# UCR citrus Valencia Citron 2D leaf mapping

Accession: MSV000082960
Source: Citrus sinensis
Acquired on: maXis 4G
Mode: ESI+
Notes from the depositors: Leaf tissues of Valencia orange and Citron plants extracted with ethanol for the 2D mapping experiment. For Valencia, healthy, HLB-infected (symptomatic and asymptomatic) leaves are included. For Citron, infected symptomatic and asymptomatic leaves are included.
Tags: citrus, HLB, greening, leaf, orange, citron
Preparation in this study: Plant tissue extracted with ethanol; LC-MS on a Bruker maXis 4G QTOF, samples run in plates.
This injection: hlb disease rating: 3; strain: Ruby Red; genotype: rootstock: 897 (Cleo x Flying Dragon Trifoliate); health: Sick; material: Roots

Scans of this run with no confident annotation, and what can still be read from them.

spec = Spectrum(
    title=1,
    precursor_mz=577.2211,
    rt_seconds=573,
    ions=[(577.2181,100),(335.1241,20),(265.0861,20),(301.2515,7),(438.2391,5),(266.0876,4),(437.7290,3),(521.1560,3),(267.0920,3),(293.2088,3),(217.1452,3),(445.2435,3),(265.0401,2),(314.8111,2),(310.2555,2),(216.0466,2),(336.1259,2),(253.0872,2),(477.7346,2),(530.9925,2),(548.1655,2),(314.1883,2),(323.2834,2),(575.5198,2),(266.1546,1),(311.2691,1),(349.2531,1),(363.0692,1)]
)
Likely formula C34H34O7 ([M+Na]+, ion C34H34NaO7+). Class: Coumarins and derivatives. This scan alone may not settle the call.
Ranked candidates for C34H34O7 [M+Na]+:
- 0.11 C=CC(C)(C)c1c2c3c(c4ccc(=O)oc14)OC(C)(C=Cc1c(OC)ccc4ccc(=O)oc14)CC3CC(C)(C)O2
- 0.06 C=CC(C)(C)c1c2c3c(c4ccc(=O)oc14)OC(C)(C=Cc1cc4ccc(=O)oc4cc1OC)CC3CC(C)(C)O2 (in silico)
- 0.83 not listed
Annotated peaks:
- 217.1452 = C11H21O4+
- 253.0872 = C16H13O3+
- 265.0861 = C17H13O3+
- 335.1241 = C19H20NaO4+
- 521.1560 = C30H26NaO7+
- 577.2181 = C34H34NaO7+ precursor

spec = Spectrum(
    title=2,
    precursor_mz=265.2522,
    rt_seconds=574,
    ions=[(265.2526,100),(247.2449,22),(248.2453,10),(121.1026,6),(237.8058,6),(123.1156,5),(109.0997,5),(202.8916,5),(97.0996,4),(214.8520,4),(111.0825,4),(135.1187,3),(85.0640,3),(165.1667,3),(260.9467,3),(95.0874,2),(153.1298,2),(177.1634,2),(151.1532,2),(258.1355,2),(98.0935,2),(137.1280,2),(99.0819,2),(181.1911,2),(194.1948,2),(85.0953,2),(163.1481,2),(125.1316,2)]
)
Ion formula C18H33O+; adduct and structure open.

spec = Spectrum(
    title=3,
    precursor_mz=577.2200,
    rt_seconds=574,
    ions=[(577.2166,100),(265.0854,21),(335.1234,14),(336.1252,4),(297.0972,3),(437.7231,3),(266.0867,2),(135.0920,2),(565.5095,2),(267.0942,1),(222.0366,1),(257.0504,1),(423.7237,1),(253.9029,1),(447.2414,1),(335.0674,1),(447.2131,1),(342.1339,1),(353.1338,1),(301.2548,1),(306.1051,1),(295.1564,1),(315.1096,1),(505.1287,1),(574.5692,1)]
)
Likely formula C34H34O7 ([M+Na]+, ion C34H34NaO7+). Class: Coumarins and derivatives. This scan alone may not settle the call.
Ranked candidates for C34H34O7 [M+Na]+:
- 0.11 C=CC(C)(C)c1c2c3c(c4ccc(=O)oc14)OC(C)(C=Cc1c(OC)ccc4ccc(=O)oc14)CC3CC(C)(C)O2
- 0.06 C=CC(C)(C)c1c2c3c(c4ccc(=O)oc14)OC(C)(C=Cc1cc4ccc(=O)oc4cc1OC)CC3CC(C)(C)O2 (in silico)
- 0.83 not listed
Annotated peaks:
- 295.1564 = C16H23O5+
- 297.0972 = C14H17O7+
- 335.1234 = C19H20NaO4+
- 353.1338 = C19H22NaO5+
- 505.1287 = C29H22NaO7+
- 577.2166 = C34H34NaO7+ precursor

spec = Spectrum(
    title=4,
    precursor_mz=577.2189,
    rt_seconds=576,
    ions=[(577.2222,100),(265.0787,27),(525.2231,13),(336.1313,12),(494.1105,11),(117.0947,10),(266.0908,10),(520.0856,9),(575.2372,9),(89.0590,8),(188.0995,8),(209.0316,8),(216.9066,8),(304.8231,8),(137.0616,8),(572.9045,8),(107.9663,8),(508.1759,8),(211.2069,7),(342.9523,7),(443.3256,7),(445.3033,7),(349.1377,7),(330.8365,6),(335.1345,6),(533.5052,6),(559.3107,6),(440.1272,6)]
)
Ion formula C34H34NaO7+; adduct and structure open. This scan alone may not settle the call.

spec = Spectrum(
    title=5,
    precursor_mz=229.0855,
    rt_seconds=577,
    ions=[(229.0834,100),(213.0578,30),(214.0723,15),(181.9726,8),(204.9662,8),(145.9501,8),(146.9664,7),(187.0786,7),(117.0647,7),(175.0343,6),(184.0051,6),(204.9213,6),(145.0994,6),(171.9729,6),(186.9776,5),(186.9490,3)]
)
Ion formula C14H13O3+; adduct and structure open. This scan alone may not settle the call.

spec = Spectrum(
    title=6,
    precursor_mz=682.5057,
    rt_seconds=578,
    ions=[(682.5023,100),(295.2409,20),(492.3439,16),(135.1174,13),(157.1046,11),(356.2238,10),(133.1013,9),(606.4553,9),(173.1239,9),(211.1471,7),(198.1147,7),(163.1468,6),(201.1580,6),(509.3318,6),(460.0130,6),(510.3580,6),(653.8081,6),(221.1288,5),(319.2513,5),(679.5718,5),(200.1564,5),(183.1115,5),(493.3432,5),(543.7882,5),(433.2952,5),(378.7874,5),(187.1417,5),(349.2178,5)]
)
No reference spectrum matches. Formula: undetermined. Small ions: 135.1174 C10H15+, 133.1013 C10H13+.

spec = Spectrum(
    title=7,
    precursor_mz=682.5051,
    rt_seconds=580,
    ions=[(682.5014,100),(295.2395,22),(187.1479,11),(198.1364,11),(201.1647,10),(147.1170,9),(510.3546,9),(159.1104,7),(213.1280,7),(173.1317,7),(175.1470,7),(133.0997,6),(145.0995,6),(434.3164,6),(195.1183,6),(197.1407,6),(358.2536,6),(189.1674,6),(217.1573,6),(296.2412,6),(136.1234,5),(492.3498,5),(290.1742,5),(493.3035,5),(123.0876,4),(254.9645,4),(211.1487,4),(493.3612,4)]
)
Ion formula probably C42H68NO6+.
Annotated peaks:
- 133.0997 = C10H13+
- 147.1170 = C11H15+
- 173.1317 = C13H17+
- 175.1470 = C13H19+
- 187.1479 = C14H19+
- 195.1183 = C15H15+
- 201.1647 = C15H21+
- 211.1487 = C16H19+
- 213.1280 = C15H17O+
- 217.1573 = C15H21O+
- 290.1742 = C17H24NO3+
- 295.2395 = C22H31+
- 358.2536 = C26H32N+
- 492.3498 = C32H46NO3+
- 510.3546 = C32H48NO4+
- 682.5014 = C42H68NO6+ precursor

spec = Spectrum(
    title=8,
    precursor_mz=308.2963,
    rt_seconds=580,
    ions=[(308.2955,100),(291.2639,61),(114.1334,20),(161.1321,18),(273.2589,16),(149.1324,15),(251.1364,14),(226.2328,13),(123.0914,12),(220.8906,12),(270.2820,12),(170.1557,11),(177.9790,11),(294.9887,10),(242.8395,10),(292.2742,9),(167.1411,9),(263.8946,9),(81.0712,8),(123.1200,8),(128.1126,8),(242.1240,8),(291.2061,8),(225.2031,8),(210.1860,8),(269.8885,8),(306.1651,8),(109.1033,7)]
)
Ion formula probably C20H38NO+. This scan alone may not settle the call. Some main peaks are unassigned, so the spectrum may be mixed.

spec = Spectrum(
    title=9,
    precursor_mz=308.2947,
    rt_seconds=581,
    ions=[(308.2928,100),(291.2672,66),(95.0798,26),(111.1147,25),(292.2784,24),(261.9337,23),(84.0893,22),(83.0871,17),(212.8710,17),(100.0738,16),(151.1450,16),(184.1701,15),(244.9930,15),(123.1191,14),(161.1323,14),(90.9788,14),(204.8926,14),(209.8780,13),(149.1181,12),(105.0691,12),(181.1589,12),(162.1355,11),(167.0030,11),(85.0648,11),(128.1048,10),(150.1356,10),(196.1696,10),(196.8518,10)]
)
Ion formula probably C20H38NO+. Some main peaks are unassigned, so the spectrum may be mixed.

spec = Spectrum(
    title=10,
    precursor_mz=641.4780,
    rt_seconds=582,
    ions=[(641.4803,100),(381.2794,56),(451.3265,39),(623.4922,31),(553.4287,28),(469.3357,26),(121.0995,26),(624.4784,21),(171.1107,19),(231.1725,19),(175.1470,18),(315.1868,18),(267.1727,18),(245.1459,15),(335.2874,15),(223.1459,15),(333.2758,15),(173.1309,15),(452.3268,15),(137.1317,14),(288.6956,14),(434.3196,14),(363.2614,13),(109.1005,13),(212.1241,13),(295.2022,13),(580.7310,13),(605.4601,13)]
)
Ion formula probably C40H65O6+.

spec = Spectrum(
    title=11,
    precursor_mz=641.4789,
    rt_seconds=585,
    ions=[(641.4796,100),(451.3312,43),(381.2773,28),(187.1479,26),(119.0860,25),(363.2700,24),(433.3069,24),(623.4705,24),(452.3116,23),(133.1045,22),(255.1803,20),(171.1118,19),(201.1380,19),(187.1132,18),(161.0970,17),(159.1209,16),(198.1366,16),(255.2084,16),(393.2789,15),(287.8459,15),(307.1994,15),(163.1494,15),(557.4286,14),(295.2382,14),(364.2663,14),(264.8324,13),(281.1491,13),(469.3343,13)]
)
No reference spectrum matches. Formula: undetermined. Precursor loses H2O to 623.4705. Small ions: 163.1494 C12H19+, 119.0860 C9H11+.

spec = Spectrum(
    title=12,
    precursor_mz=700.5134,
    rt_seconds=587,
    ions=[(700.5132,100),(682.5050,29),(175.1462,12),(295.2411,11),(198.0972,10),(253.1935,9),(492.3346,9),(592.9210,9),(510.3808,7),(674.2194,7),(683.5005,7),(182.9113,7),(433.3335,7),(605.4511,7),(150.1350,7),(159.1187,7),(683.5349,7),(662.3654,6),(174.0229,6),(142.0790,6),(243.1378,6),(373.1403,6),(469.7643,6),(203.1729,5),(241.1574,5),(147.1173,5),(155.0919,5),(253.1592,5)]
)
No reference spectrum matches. Formula: undetermined. Precursor loses H2O to 682.5050. Small ions: 147.1173 C11H15+.

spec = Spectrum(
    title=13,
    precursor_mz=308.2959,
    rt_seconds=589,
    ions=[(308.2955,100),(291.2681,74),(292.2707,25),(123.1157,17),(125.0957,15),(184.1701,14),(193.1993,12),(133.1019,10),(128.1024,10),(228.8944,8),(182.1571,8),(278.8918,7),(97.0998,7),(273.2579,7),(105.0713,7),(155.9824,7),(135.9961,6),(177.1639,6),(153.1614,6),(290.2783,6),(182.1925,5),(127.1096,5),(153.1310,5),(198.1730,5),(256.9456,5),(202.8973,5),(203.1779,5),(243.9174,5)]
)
Tentatively the lipid FA 20:2 amide (C20H37NO, [M+H]+).
Annotated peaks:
- 97.0998 = C7H13+
- 123.1157 = C9H15+
- 125.0957 = C8H13O+
- 133.1019 = C10H13+
- 177.1639 = C13H21+
- 184.1701 = C11H22NO+
- 273.2579 = C20H33+
- 291.2681 = C20H35O+
- 308.2955 = C20H38NO+ precursor

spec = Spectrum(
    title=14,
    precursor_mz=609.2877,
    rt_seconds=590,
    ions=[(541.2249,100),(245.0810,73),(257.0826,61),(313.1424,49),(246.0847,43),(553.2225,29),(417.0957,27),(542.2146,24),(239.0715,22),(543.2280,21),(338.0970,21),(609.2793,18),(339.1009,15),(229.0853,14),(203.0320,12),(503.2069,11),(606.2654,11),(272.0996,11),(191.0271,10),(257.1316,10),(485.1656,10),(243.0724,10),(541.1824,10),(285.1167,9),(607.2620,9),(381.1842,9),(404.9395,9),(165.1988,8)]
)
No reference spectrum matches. Formula: undetermined. Precursor loses C4H8 to 553.2225, C5H8 to 541.2249.

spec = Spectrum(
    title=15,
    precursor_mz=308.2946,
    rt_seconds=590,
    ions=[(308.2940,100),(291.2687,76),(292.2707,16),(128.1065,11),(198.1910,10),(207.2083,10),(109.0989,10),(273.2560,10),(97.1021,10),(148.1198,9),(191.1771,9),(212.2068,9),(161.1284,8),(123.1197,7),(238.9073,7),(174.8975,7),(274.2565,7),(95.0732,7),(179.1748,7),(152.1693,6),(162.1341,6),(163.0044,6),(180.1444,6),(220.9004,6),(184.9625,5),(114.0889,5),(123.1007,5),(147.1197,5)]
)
Tentatively the lipid FA 20:2 amide (C20H37NO, [M+H]+).
Annotated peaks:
- 97.1021 = C7H13+
- 128.1065 = C7H14NO+
- 273.2560 = C20H33+
- 291.2687 = C20H35O+
- 308.2940 = C20H38NO+ precursor

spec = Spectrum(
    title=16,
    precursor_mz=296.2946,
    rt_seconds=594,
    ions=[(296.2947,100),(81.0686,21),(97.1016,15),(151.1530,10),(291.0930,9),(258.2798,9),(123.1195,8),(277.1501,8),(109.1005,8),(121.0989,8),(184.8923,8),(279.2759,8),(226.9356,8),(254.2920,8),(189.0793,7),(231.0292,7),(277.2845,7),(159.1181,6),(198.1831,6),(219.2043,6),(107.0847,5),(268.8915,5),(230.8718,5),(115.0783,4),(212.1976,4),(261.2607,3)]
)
Ion formula probably C19H38NO+.

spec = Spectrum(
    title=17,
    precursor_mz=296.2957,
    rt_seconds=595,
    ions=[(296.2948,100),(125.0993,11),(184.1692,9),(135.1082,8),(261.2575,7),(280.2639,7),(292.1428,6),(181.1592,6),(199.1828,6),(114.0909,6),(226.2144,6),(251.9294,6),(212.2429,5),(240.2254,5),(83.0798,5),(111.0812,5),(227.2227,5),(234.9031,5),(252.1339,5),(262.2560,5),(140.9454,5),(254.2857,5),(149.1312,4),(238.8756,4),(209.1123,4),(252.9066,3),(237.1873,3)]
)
Ion formula probably C19H38NO+. This scan alone may not settle the call.

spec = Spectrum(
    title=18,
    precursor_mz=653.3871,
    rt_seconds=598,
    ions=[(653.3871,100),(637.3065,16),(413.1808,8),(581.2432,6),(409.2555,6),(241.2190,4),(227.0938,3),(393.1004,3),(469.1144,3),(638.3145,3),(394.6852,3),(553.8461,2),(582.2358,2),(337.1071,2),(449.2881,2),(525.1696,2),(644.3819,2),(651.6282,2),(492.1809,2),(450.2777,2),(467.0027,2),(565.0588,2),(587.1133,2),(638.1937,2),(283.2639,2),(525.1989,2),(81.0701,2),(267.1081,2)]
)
Ion formula C33H58NaO11+; adduct and structure open. This scan alone may not settle the call.

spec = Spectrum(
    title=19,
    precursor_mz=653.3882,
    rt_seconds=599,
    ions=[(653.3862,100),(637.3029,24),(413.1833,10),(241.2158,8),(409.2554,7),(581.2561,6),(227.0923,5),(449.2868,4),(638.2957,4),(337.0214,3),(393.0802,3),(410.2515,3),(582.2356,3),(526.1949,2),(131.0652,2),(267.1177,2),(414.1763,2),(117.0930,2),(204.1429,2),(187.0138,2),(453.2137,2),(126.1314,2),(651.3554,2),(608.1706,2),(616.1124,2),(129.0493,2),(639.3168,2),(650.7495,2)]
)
Ion formula C33H58NaO11+; adduct and structure open. This scan alone may not settle the call.
